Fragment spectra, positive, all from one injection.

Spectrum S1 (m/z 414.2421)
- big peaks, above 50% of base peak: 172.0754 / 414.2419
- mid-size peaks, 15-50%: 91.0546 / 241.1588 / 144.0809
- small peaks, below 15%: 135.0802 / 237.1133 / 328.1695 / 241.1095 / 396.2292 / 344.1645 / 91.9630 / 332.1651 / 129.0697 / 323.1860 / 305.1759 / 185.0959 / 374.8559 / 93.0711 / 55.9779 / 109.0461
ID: Tentative composition C28H32NO2+. Estimated probability 0.65. Observed at 4.6 min.
Peak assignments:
- m/z 91.0546 C7H7+
- m/z 93.0711 C7H9+
- m/z 129.0697 C10H9+
- m/z 135.0802 C9H11O+
- m/z 144.0809 C10H10N+
- m/z 172.0754 C11H10NO+
- m/z 185.0959 C13H13O+
- m/z 241.1095 C15H15NO2+•
- m/z 241.1588 C17H21O+ loss of C11H11NO
- m/z 328.1695 C23H22NO+ loss of C5H10O
- m/z 332.1651 C22H22NO2+ loss of C6H10
- m/z 344.1645 C23H22NO2+ loss of C5H10
- m/z 414.2419 precursor

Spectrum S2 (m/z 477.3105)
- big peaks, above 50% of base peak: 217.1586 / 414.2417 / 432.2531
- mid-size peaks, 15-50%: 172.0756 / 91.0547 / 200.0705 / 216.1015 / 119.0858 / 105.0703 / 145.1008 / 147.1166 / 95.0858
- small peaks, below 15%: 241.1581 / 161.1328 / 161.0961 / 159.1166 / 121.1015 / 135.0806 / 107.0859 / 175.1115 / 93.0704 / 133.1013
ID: Tentative composition C30H41N2O3+. Estimated probability 0.76. Observed at 4.6 min.
Peak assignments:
- m/z 91.0547 C7H7+
- m/z 93.0704 C7H9+
- m/z 95.0858 C7H11+
- m/z 105.0703 C8H9+
- m/z 107.0859 C8H11+
- m/z 119.0858 C9H11+
- m/z 121.1015 C9H13+
- m/z 133.1013 C10H13+
- m/z 135.0806 C9H11O+
- m/z 145.1008 C11H13+
- m/z 147.1166 C11H15+
- m/z 159.1166 C12H15+
- m/z 161.0961 C11H13O+
- m/z 161.1328 C12H17+
- m/z 172.0756 C11H10NO+
- m/z 175.1115 C12H15O+
- m/z 200.0705 C12H10NO2+
- m/z 216.1015 C13H14NO2+
- m/z 217.1586 C15H21O+
- m/z 432.2531 C28H34NO3+ loss of C2H7N

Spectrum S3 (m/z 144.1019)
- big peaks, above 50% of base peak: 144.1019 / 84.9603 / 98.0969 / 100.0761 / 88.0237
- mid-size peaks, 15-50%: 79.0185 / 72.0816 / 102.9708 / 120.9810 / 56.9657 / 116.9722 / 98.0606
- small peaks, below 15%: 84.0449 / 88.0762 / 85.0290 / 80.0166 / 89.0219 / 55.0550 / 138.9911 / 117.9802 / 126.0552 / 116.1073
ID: Composition C7H14NO2+; not identified further. Estimated probability 1.00. Observed at 4.4 min.
Peak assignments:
- m/z 55.0550 C4H7+ loss of C3H7NO2
- m/z 72.0816 C4H10N+ loss of C3H4O2
- m/z 79.0185 C5H3O+ loss of C2H11NO
- m/z 84.0449 C4H6NO+ loss of C3H8O
- m/z 85.0290 C4H5O2+ loss of C3H9N
- m/z 88.0762 C4H10NO+ loss of C3H4O
- m/z 98.0606 C5H8NO+ loss of C2H6O
- m/z 98.0969 C6H12N+ loss of CH2O2
- m/z 100.0761 C5H10NO+ loss of C2H4O
- m/z 116.1073 C6H14NO+ loss of CO
- m/z 144.1019 precursor

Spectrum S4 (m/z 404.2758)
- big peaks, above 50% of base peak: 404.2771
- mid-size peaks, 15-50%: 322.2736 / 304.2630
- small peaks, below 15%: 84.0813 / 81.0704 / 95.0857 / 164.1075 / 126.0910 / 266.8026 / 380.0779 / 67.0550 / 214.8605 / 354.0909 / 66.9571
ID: Tentative composition C22H39NNaO4+. Estimated probability 0.57. Observed at 4.5 min.
Peak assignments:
- m/z 67.0550 C5H7+
- m/z 81.0704 C6H9+
- m/z 84.0813 C5H10N+
- m/z 95.0857 C7H11+
- m/z 126.0910 C7H12NO+
- m/z 164.1075 C10H14NO+
- m/z 404.2771 precursor

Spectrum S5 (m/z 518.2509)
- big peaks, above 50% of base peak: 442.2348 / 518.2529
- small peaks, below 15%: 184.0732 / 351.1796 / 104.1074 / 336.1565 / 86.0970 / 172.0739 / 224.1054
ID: Tentative composition C29H37NNaO6+. This ion alone may not settle the call. Estimated probability 0.82. Observed at 4.4 min.
Peak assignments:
- m/z 104.1074 C5H14NO+
- m/z 184.0732 C10H11NNaO+
- m/z 336.1565 C19H23NNaO3+ loss of C10H14O3
- m/z 442.2348 C27H33NNaO3+ loss of C2H4O3
- m/z 518.2529 precursor

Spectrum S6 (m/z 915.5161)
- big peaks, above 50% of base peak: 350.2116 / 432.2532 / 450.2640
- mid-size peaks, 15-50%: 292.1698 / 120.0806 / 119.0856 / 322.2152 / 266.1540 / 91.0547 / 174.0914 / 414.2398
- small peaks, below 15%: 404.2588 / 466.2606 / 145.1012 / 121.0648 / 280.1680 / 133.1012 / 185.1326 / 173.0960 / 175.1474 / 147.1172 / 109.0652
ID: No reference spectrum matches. No confident formula. Low-mass fragments fit 147.1172 C11H15+, 145.1012 C11H13+, 133.1012 C10H13+, 121.0648 C8H9O+, 120.0806 C8H10N+, 119.0856 C9H11+, 109.0652 C7H9O+, 91.0547 C7H7+. Possible markers: 120.0806 (phenylalanine immonium), 91.0547 (benzyl or tropylium). Observed at 4.6 min.

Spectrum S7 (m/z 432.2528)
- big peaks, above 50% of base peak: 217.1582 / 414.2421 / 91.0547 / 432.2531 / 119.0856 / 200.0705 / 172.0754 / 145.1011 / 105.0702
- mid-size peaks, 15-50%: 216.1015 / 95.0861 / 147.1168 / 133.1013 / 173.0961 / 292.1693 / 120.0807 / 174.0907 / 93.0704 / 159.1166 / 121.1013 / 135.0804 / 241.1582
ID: Composition C28H34NO3+; not identified further. Estimated probability 0.99. Observed at 4.7 min.
Peak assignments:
- m/z 91.0547 C7H7+
- m/z 93.0704 C7H9+
- m/z 95.0861 C7H11+
- m/z 105.0702 C8H9+
- m/z 119.0856 C9H11+
- m/z 120.0807 C8H10N+
- m/z 121.1013 C9H13+
- m/z 133.1013 C10H13+
- m/z 135.0804 C9H11O+
- m/z 145.1011 C11H13+
- m/z 147.1168 C11H15+
- m/z 159.1166 C12H15+
- m/z 172.0754 C11H10NO+
- m/z 173.0961 C12H13O+
- m/z 200.0705 C12H10NO2+
- m/z 216.1015 C13H14NO2+
- m/z 292.1693 C20H22NO+ loss of C8H12O2
- m/z 414.2421 C28H32NO2+ loss of H2O
- m/z 432.2531 precursor

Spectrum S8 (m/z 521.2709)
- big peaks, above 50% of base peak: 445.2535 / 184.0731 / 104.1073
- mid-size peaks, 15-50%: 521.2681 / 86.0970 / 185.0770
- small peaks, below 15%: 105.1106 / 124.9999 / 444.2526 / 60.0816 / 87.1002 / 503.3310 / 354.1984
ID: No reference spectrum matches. No confident formula. Low-mass fragments fit 104.1073 C5H14NO+, 86.0970 C5H12N+, 60.0816 C3H10N+. Possible markers: 104.1073 (choline). Observed at 4.6 min.

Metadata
Species: Solanum tuberosum
Acquired on: Orbitrap
Extract: methanol with 1% acetic acid
Material: tuber skin (periderm)
Accession: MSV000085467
